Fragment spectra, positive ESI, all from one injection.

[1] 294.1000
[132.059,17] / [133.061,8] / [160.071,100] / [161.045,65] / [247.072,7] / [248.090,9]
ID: [M+H]+ of C10H16N2O8; best candidate, uncertain: EDTA, O=C(O)CN(CCN(CC(=O)O)CC(=O)O)CC(=O)O. What was isolated is the M+1 isotope of that ion. Confidence 0.56. RT = 119 s

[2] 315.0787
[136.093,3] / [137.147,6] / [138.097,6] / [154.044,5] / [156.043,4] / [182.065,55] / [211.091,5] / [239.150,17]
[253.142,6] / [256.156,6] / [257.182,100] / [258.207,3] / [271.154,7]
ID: Tentative composition C10H16N2NaO8+. This scan alone may not settle the call. Much of the strong signal is not assigned to this ion. RT = 134 s

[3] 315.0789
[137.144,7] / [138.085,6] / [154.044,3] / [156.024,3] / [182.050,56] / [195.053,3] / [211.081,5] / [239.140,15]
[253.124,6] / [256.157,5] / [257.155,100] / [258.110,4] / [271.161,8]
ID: Tentative composition C10H16N2NaO8+. This scan alone may not settle the call. Much of the strong signal is not assigned to this ion. RT = 133 s

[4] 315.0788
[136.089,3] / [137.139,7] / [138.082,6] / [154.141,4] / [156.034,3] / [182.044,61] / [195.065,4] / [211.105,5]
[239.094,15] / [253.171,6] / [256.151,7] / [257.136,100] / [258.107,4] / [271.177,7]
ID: Tentative composition C10H16N2NaO8+. Much of the strong signal is not assigned to this ion. RT = 120 s

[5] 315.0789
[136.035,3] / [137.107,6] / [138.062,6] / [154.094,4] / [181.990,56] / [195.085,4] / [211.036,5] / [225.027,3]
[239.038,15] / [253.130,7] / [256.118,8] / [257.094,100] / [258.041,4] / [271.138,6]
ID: Tentative composition C10H16N2NaO8+. This scan alone may not settle the call. Much of the strong signal is not assigned to this ion. RT = 129 s

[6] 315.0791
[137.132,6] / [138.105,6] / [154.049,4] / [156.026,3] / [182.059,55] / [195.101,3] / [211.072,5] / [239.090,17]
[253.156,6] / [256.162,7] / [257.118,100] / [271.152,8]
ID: Tentative composition C10H16N2NaO8+. This scan alone may not settle the call. Much of the strong signal is not assigned to this ion. RT = 124 s

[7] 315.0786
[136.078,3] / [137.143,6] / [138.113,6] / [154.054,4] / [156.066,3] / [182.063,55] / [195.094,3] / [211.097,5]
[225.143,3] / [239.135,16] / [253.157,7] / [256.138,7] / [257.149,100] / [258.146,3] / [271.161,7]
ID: Tentative composition C10H16N2NaO8+. This scan alone may not settle the call. Much of the strong signal is not assigned to this ion. RT = 136 s

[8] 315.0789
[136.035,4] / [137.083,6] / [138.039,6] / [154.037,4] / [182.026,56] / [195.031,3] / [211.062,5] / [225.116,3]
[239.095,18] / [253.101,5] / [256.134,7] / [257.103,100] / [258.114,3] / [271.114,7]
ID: Tentative composition C10H16N2NaO8+. This scan alone may not settle the call. Much of the strong signal is not assigned to this ion. RT = 125 s

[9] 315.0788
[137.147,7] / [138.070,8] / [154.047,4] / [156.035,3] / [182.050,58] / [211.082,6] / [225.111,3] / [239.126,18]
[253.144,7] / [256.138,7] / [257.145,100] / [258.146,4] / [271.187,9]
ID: Tentative composition C10H16N2NaO8+. This scan alone may not settle the call. Much of the strong signal is not assigned to this ion. RT = 128 s

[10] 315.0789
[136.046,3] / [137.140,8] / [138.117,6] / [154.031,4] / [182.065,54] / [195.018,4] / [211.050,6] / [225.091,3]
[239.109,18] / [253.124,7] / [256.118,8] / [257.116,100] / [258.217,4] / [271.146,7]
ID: Tentative composition C10H16N2NaO8+. This scan alone may not settle the call. Much of the strong signal is not assigned to this ion. RT = 127 s

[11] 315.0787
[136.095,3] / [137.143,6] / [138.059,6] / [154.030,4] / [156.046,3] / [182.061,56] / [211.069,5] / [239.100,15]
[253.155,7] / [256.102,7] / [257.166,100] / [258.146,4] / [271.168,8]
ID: Tentative composition C10H16N2NaO8+. This scan alone may not settle the call. Much of the strong signal is not assigned to this ion. RT = 134 s

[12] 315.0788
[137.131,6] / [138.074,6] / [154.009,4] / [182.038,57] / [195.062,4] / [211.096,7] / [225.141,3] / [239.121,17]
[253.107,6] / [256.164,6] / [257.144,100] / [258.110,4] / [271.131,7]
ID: Tentative composition C10H16N2NaO8+. This scan alone may not settle the call. Much of the strong signal is not assigned to this ion. RT = 124 s

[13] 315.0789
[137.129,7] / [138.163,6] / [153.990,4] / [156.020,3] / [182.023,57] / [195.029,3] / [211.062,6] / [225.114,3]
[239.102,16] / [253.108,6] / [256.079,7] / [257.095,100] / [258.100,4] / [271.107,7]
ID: Composition C10H16N2NaO8+; not identified further. This scan alone may not settle the call. Much of the strong signal is not assigned to this ion. RT = 132 s

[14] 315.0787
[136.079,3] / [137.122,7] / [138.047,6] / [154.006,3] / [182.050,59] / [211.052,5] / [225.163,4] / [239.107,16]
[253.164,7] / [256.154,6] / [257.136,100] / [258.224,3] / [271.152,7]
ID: Tentative composition C10H16N2NaO8+. This scan alone may not settle the call. Much of the strong signal is not assigned to this ion. RT = 131 s

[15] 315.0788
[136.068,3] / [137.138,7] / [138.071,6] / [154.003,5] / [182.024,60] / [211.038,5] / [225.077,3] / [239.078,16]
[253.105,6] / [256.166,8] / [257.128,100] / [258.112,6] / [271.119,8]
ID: Tentative composition C10H16N2NaO8+. This scan alone may not settle the call. Much of the strong signal is not assigned to this ion. RT = 122 s

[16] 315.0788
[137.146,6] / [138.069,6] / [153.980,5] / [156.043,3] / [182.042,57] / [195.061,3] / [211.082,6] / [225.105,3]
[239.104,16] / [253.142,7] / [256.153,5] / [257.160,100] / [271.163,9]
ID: Tentative composition C10H16N2NaO8+. This scan alone may not settle the call. Much of the strong signal is not assigned to this ion. RT = 120 s

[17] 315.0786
[136.129,3] / [137.096,7] "C9H13O+" / [138.051,5] "C5H9NNaO2+" / [154.021,4] / [182.024,58] / [195.045,4] / [211.039,5] / [225.138,4]
[239.096,19] / [253.132,8] / [256.123,7] / [257.088,100] / [258.061,4] "C10H12NO7+" / [271.138,8]
ID: [M+Na]+ of C10H16N2O8, probably EDTA, O=C(O)CN(CCN(CC(=O)O)CC(=O)O)CC(=O)O. This scan alone may not settle the call. Confidence 0.71. RT = 135 s.
Structure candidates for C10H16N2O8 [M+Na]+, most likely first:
  EDTA, O=C(O)CN(CCN(CC(=O)O)CC(=O)O)CC(=O)O 0.71
  not listed 0.29

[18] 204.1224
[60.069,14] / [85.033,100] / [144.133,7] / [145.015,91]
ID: Composition C9H18NO4+; not identified further. This scan alone may not settle the call. Much of the strong signal is not assigned to this ion. RT = 122 s

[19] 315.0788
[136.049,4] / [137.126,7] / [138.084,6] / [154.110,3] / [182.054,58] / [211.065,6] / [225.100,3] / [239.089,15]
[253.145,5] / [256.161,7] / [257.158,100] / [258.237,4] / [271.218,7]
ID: Tentative composition C10H16N2NaO8+. This scan alone may not settle the call. Much of the strong signal is not assigned to this ion. RT = 119 s

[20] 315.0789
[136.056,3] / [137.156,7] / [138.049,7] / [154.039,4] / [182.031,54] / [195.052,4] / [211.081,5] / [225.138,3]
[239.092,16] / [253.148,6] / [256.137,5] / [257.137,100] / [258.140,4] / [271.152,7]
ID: Tentative composition C10H16N2NaO8+. This scan alone may not settle the call. Much of the strong signal is not assigned to this ion. RT = 126 s

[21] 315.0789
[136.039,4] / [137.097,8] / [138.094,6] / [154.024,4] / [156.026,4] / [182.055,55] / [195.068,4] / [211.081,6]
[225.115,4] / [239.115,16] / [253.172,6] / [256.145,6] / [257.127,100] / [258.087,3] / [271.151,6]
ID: Tentative composition C10H16N2NaO8+. This scan alone may not settle the call. Much of the strong signal is not assigned to this ion. RT = 121 s

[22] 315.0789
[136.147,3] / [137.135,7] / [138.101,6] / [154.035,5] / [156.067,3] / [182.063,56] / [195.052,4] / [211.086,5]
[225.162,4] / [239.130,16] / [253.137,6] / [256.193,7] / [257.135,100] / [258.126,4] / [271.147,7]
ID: Tentative composition C10H16N2NaO8+. This scan alone may not settle the call. Much of the strong signal is not assigned to this ion. RT = 130 s

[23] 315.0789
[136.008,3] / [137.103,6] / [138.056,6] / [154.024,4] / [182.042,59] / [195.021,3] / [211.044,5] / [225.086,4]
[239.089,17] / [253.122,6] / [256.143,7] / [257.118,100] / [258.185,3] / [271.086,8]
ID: Tentative composition C10H16N2NaO8+. This scan alone may not settle the call. Much of the strong signal is not assigned to this ion. RT = 129 s

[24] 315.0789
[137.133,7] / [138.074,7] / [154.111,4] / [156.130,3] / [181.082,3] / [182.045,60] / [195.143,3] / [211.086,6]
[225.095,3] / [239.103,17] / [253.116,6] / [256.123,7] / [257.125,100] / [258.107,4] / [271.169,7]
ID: Tentative composition C10H16N2NaO8+. This scan alone may not settle the call. Much of the strong signal is not assigned to this ion. RT = 123 s

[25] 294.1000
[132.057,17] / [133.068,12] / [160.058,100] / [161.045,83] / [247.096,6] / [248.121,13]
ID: Tentative composition C10H17N2O8+. What was isolated is the M+1 isotope of that ion. RT = 120 s

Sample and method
MS platform: LTQ Orbitrap Velos (Thermo Scientific)
Run type: pooled QC
Title: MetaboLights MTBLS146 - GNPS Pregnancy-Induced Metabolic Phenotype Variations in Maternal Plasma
Keywords: Homo sapiens
